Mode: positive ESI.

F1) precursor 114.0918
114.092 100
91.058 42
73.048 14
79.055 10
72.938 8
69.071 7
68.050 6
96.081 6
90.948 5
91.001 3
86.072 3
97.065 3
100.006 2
Likely formula C6H11NO ([M+H]+, ion C6H12NO+). RT 140 s.

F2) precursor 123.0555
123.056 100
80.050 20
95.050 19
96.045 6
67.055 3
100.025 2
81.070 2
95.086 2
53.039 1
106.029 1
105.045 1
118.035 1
[M+H]+ of C6H6N2O; a weak lead is Nicotinamide, NC(=O)c1cccnc1 or something close to it. Class: Pyridines and derivatives. (p = 0.67). RT 142 s.
Ranked candidates for C6H6N2O [M+H]+: Nicotinamide, NC(=O)c1cccnc1: 0.48; other: 0.52
Fragment ions: 53.039 C4H5+ loss of C2H2N2O; 67.055 C5H7+ loss of CN2O; 80.050 C5H6N+ loss of HNCO; 96.045 C5H6NO+ loss of HCN; 105.045 C6H5N2+ loss of H2O; 106.029 C6H4NO+ loss of NH3; 123.056 precursor

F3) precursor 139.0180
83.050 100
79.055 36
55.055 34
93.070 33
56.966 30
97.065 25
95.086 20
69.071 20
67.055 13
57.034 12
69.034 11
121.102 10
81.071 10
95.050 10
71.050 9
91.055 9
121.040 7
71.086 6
Probably not a sample metabolite as such: calcium adduct ion, CaC4H7N2O+. A better scan would help confirm this. (p = 0.77). RT 145 s.

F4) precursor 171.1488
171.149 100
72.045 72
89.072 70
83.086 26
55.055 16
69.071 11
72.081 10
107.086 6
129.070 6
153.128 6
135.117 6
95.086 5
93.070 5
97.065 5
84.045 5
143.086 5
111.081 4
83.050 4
Likely formula C9H18N2O ([M+H]+, ion C9H19N2O+). (p = 0.86). RT 152 s.
Ranked candidates for C9H18N2O [M+H]+: 3-Cyclohexyl-1,1-dimethylurea, CN(C)C(=O)NC1CCCCC1: 0.38; other: 0.62
Fragment ions: 55.055 C4H7+ loss of C5H12N2O; 69.071 C5H9+ loss of C4H10N2O; 72.045 C3H6NO+ loss of C6H13N; 72.081 C4H10N+ loss of C5H9NO; 83.050 C5H7O+ loss of C4H12N2; 83.086 C6H11+ loss of C3H8N2O; 84.045 C4H6NO+ loss of C5H13N; 89.072 C3H9N2O+ loss of C6H10; 93.070 C7H9+ loss of C2H10N2O; 95.086 C7H11+ loss of C2H8N2O; 97.065 C6H9O+ loss of C3H10N2; 107.086 C8H11+ loss of CH8N2O; 111.081 C7H11O+ loss of C2H8N2; 171.149 precursor

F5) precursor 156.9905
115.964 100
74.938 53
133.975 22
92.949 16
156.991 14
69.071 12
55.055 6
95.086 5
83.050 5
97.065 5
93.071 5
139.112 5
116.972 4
Reads as inorganic or metal-containing ion. (p = 0.80). RT 161 s.

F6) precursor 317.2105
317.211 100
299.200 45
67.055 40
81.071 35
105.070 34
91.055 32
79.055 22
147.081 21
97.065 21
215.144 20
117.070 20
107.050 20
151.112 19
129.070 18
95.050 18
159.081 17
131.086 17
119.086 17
The ion is C20H29O3+. (p = 1.00). RT 167 s.
Ranked candidates: prostaglandin J2, CCCCCC(O)C=CC1=C(C=CCCCCC(=O)O)CCC1=O as [M+H-H2O]+: 0.11; CCCCC=CC=CC1=C(C=CCCCCC(=O)O)CCC1=O as [M+H]+: 0.09; other: 0.80
Fragment ions: 67.055 C5H7+; 79.055 C6H7+; 81.071 C6H9+; 91.055 C7H7+; 95.050 C6H7O+; 97.065 C6H9O+; 105.070 C8H9+; 107.050 C7H7O+; 117.070 C9H9+; 119.086 C9H11+ loss of C11H18O3; 129.070 C10H9+ loss of C10H20O3; 131.086 C10H11+ loss of C10H18O3; 147.081 C10H11O+ loss of C10H18O2; 151.112 C10H15O+ loss of C10H14O2; 159.081 C11H11O+ loss of C9H18O2; 215.144 C15H19O+ loss of C5H10O2; 317.211 precursor

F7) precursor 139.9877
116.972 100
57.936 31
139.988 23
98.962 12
Reads as inorganic or metal-containing ion. A better scan would help confirm this. (p = 0.78). RT 171 s.

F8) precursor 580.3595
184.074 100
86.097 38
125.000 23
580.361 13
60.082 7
Likely formula C28H54NO9P ([M+H]+, ion C28H55NO9P+). Class: Glycerophospholipids. (p = 0.94). RT 178 s.
Fragment ions: 60.082 C3H10N+; 86.097 C5H12N+; 125.000 C2H6O4P+; 184.074 C5H15NO4P+; 580.361 precursor

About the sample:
Source: Mus musculus
Instrument: Q Exactive Plus
Latitude and longitude as deposited: 35.19 N, 97.44 W
Treatment: influenza A virus infection
Material: lung tissue
Health: influenza
Method: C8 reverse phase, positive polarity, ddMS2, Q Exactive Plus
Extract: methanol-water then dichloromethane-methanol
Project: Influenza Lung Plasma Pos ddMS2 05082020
